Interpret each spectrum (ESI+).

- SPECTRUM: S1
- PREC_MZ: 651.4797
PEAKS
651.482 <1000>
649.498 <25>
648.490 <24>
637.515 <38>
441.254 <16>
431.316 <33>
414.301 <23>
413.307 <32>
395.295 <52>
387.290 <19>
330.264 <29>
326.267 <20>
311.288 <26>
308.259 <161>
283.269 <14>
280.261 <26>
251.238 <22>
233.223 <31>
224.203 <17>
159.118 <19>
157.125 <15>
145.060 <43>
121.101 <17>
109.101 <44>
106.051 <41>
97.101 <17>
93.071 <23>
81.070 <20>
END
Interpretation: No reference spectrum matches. No formula scored well. Eluted at 474 s.

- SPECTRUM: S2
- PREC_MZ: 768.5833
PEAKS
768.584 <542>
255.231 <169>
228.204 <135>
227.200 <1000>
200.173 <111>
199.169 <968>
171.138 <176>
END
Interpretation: [M+NH4]+ of C40H78O12; probably CCCCCCCCCCCC(=O)OCCOCCOCCOCCOCCOCCOCCOCCOCCOC(=O)CCCCCCCCC or a near isomer. Class: Glycerolipids. Eluted at 401 s.
Assigned peaks: 171.138 = C10H19O2+; 199.169 = C12H23O2+; 227.200 = C14H27O2+; 255.231 = C16H31O2+; 768.584 = C40H82NO12+ precursor
Candidates for C40H78O12 [M+NH4]+, with the chance of each: CCCCCCCCCCCC(=O)OCCOCCOCCOCCOCCOCCOCCOCCOCCOC(=O)CCCCCCCCC: 79%; other: 21%

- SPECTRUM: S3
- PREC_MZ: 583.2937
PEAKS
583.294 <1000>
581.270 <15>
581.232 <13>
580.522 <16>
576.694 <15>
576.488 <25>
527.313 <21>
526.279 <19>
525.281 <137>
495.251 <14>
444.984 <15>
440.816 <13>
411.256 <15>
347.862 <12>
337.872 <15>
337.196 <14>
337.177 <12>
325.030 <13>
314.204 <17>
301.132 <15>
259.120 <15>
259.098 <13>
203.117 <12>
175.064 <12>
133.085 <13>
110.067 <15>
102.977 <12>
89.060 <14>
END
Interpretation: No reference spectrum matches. No formula scored well. Eluted at 60 s.

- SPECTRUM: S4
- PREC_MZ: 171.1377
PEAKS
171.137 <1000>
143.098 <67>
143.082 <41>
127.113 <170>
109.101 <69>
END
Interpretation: Tentative composition C10H19O2+. May be an in-source fragment. Eluted at 197 s.

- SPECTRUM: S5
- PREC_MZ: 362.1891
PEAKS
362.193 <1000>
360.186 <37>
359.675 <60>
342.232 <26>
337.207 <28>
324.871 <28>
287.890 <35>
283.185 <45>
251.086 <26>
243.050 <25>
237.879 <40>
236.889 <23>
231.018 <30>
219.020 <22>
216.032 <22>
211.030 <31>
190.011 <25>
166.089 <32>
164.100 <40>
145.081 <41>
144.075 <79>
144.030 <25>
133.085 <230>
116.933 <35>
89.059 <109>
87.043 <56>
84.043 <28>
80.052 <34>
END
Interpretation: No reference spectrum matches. No formula scored well. Eluted at 125 s.

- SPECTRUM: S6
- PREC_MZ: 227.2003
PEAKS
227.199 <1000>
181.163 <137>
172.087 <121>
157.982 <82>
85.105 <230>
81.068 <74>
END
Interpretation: Tentative composition C14H27O2+. Eluted at 449 s.

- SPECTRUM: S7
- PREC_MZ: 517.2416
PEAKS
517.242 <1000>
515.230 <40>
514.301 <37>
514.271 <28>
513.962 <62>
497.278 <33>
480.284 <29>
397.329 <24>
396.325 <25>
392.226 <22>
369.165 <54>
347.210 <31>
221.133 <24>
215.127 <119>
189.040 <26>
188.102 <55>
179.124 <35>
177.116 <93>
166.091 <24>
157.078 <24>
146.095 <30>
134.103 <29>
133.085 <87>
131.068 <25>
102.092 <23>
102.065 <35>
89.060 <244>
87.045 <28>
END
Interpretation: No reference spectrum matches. No formula scored well. Eluted at 158 s.

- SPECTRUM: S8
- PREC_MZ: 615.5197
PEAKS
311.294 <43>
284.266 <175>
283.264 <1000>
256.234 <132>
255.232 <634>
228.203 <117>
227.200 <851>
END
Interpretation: Tentative composition C36H71O7+. Eluted at 539 s.
Assigned peaks: 227.200 = C14H27O2+; 255.232 = C16H31O2+; 283.264 = C18H35O2+; 311.294 = C20H39O2+
Candidates for C36H70O7 [M+H]+, with the chance of each: CCCCCCCCCCCCCCCC(=O)OCCOCCOCCOCCOC(=O)CCCCCCCCCCC: 43%; other: 57%

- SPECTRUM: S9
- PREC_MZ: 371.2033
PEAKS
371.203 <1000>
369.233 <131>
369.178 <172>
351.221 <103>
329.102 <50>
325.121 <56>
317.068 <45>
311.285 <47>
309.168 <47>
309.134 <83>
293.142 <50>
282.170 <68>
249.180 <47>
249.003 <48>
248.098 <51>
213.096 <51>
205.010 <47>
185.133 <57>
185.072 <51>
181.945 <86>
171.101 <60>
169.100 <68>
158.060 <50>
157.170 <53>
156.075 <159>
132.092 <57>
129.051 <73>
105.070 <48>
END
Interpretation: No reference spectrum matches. No formula scored well. Eluted at 159 s.

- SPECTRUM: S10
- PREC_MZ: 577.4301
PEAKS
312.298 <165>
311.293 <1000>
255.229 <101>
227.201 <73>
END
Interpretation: Tentative composition C31H61O9+. Eluted at 412 s.
Assigned peaks: 311.293 = C20H39O2+

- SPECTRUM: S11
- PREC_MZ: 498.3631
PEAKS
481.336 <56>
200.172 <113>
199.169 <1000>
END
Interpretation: Likely CCCCCCCCCC(=O)OCCOCCOCCOCCOCCOCCOCCO (C24H48O9, [M+NH4]+). Eluted at 223 s.
Assigned peaks: 199.169 = C12H23O2+ from *CCOC(=O)CCCCCCCCC; 481.336 = C24H49O9+
Candidates for C24H48O9 [M+NH4]+, with the chance of each: CCCCCCCCCC(=O)OCCOCCOCCOCCOCCOCCOCCO: 72%; other: 28%

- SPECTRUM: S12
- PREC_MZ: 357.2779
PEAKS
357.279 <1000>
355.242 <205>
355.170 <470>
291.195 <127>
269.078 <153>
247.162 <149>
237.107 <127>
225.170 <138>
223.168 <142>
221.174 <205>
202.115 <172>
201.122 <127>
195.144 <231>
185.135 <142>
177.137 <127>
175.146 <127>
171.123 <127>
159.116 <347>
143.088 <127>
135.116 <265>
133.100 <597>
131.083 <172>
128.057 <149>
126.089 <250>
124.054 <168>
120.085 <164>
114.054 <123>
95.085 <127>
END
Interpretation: Tentative composition C24H37O2+. Much of the strong signal is not assigned to this ion. Eluted at 176 s.

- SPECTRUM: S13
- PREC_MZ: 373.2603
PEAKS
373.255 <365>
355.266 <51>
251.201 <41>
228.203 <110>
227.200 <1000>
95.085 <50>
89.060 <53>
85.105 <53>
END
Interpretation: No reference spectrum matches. Candidate ion formulas, none certain: C20H37O6+, score 0.16. Eluted at 270 s.

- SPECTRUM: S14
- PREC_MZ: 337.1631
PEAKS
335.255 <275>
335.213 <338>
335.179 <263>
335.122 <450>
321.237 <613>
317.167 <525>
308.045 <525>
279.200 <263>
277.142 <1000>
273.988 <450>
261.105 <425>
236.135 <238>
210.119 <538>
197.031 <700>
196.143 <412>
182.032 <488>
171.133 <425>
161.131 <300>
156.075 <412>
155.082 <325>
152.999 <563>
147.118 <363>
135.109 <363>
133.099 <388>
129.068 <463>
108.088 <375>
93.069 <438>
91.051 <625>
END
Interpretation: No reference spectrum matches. No formula scored well. Neutral losses: C2H4O2 to 277.142, C2H8NO4P to 196.143, C6H8O6 to 161.131. Eluted at 203 s.

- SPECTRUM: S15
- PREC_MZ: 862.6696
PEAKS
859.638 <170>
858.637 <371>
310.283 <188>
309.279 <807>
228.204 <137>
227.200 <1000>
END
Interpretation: Tentative composition C58H88NO4+. This ion alone may not settle the call. Eluted at 494 s.
Assigned peaks: 227.200 = C14H27O2+; 309.279 = C20H37O2+

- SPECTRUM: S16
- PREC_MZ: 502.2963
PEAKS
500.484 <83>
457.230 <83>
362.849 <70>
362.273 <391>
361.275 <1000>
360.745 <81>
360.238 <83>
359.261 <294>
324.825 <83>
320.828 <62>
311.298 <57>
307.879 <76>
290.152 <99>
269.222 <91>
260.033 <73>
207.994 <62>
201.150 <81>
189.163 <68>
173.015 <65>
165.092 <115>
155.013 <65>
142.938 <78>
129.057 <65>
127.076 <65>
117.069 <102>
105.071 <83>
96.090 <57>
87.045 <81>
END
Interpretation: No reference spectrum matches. No formula scored well. Neutral losses: C2H8NO4P to 361.275. Eluted at 603 s.

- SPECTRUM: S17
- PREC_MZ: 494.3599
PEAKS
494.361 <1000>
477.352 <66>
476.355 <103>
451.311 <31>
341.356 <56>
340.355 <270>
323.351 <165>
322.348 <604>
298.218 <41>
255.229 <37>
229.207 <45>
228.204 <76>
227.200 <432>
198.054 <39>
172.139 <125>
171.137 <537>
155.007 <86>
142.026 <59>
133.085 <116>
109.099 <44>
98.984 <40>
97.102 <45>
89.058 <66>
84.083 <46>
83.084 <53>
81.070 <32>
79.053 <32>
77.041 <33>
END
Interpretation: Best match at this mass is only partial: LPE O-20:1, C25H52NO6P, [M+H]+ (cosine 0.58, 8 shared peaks). No formula scored well. Eluted at 336 s.

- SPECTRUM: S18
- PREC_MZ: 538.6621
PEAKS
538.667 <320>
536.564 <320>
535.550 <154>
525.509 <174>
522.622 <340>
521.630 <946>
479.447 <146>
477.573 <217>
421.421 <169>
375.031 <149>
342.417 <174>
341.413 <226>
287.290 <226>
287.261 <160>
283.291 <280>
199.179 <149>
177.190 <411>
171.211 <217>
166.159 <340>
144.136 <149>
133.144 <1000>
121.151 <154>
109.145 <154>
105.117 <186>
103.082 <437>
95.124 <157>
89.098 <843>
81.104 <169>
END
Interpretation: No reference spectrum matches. No formula scored well. Eluted at 346 s.

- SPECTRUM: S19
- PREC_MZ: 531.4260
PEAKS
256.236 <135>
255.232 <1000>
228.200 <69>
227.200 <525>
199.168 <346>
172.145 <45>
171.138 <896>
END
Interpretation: Tentative composition C30H59O7+. Eluted at 449 s.
Assigned peaks: 171.138 = C10H19O2+; 199.168 = C12H23O2+; 227.200 = C14H27O2+; 255.232 = C16H31O2+
Candidates for C30H58O7 [M+H]+, with the chance of each: CCCCCCCCCCCC(=O)OCCOCCOCCOCCOC(=O)CCCCCCCCC: 48%; other: 52%

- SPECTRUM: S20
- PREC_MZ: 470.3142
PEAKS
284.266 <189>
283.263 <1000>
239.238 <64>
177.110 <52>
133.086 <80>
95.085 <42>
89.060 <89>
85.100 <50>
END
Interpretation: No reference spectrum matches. No formula scored well. Eluted at 315 s.

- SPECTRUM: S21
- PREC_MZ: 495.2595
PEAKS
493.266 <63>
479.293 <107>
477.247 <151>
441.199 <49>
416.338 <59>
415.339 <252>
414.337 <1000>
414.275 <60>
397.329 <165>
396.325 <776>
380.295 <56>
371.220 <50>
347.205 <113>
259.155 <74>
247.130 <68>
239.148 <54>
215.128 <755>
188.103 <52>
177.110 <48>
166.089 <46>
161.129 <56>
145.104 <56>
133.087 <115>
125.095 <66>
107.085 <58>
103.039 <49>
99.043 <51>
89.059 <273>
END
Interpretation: Tentative composition C26H39O9+. A better scan would help confirm this. Much of the strong signal is not assigned to this ion. Eluted at 160 s.

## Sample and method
Source: Homo sapiens
Instrument: maXis
Extract: 90% ethanol
Method: RP C18 LC-MS/MS positive, maXis qTOF
Material: feces (swab extract)
Dataset: AMG 500 antibiotics 09222016
